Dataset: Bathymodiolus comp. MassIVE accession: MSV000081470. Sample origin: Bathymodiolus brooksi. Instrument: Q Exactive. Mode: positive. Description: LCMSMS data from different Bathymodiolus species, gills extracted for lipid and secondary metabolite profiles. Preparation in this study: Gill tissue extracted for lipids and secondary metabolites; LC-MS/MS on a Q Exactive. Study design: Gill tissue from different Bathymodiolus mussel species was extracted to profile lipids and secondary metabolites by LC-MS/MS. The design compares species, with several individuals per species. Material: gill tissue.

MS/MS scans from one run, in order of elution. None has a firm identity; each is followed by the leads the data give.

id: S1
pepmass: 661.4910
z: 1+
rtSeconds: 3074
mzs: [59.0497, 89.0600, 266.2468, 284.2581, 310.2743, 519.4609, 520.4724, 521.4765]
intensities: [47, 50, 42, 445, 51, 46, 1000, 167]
C35H70N2O7P+; most likely C35H69N2O7P as [M+H]+. No structure assigned. (p = 0.83).
Peaks:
- 59.0497 C3H7O+
- 310.2743 C19H36NO2+
- 520.4724 C33H62NO3+ loss of C2H8NO4P

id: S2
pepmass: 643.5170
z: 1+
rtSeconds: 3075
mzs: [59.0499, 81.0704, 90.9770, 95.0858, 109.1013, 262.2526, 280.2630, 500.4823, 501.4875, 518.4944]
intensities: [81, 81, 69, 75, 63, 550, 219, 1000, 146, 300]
[M+H]+ of C36H71N2O5P; a weak lead is CCCCCCCCCC=CCCC=CC(O)C(COP(=O)(O)CCN)NC(=O)CCCCCCCCCCCCCCC or something close to it. (p = 0.52).
Peaks:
- 59.0499 C3H7O+
- 81.0704 C6H9+
- 95.0858 C7H11+
- 109.1013 C8H13+
- 500.4823 C34H62NO+ loss of C2H10NO4P
- 518.4944 C34H64NO2+ loss of C2H8NO3P
Structure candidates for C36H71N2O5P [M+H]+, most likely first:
- CCCCCCCCCC=CCCC=CC(O)C(COP(=O)(O)CCN)NC(=O)CCCCCCCCCCCCCCC: 38%
- something else: 62%

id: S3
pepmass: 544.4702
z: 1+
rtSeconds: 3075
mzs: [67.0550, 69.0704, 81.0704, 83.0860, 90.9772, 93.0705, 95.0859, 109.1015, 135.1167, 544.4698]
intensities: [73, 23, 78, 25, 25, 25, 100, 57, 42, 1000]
A weak lead: Cer 33:2;O2, C33H63NO3, [M+Na]+. (p = 0.57).
Peaks:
- 67.0550 C5H7+
- 69.0704 C5H9+
- 81.0704 C6H9+
- 83.0860 C6H11+
- 93.0705 C7H9+
- 95.0859 C7H11+
- 109.1015 C8H13+
- 135.1167 C10H15+
- 544.4698 C33H63NNaO3+ (precursor)

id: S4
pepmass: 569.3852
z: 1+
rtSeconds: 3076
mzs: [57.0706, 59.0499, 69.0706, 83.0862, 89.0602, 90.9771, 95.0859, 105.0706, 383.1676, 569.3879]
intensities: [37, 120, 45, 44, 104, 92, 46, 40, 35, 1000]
By mass alone: 105.0706 C8H9+, 95.0859 C7H11+, 89.0602 C4H9O2+, 83.0862 C6H11+, 69.0706 C5H9+, 59.0499 C3H7O+, 57.0706 C4H9+. Often a marker: 89.0602 (polyethylene glycol unit); isomers are possible.

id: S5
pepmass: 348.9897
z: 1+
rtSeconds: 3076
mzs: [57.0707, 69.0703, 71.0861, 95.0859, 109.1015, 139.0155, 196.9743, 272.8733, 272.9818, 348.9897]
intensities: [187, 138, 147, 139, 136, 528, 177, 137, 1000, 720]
Likely Tris(1-chloro-2-propyl)phosphate, CC(CCl)OP(=O)(OC(C)CCl)OC(C)CCl or a close isomer (C9H18Cl3O4P, [M+Na]+). Class: Organic phosphoric acids and derivatives. (p = 0.77).
Peaks:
- 57.0707 C4H9+
- 69.0703 C5H9+
- 71.0861 C5H11+
- 95.0859 C7H11+
- 109.1015 C8H13+
- 272.9818 C6H13Cl2NaO4P+ loss of C3H5Cl
- 348.9897 C9H18Cl3NaO4P+ (precursor)
Structure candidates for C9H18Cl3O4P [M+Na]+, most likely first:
- Tris(1-chloro-2-propyl)phosphate, CC(CCl)OP(=O)(OC(C)CCl)OC(C)CCl: 30%
- Tris(3-chloropropyl) phosphate, O=P(OCCCCl)(OCCCCl)OCCCCl: 5%
- bis(1-chloropropan-2-yl) 2-chloropropyl phosphate, CC(Cl)COP(=O)(OC(C)CCl)OC(C)CCl: 4%
- Tris(2-chloropropyl) phosphate, CC(Cl)COP(=O)(OCC(C)Cl)OCC(C)Cl: 3%
- something else: 58%

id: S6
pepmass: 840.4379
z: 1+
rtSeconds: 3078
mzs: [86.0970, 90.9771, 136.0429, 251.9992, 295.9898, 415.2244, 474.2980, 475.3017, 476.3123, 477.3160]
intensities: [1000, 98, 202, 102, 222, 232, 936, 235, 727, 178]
By mass alone: 86.0970 C5H12N+. Often a marker: 86.0970 (leucine or isoleucine immonium); isomers are possible.

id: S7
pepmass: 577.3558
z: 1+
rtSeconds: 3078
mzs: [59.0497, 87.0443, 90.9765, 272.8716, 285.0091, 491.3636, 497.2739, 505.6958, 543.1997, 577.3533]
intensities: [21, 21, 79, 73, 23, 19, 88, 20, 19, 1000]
By mass alone: 87.0443 C4H7O2+, 59.0497 C3H7O+.

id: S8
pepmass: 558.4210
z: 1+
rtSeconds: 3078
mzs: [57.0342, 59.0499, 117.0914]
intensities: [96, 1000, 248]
[M+NH4]+ of C27H56O10; best candidate, uncertain: PPG (9), CC(O)COC(C)COC(C)COC(C)COC(C)COC(C)COC(C)COC(C)COC(C)CO. (p = 0.58).
Peaks:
- 57.0342 C3H5O+
- 59.0499 C3H7O+
- 117.0914 C6H13O2+
Structure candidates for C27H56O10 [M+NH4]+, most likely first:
- PPG (9), CC(O)COC(C)COC(C)COC(C)COC(C)COC(C)COC(C)COC(C)COC(C)CO: 58%
- something else: 42%
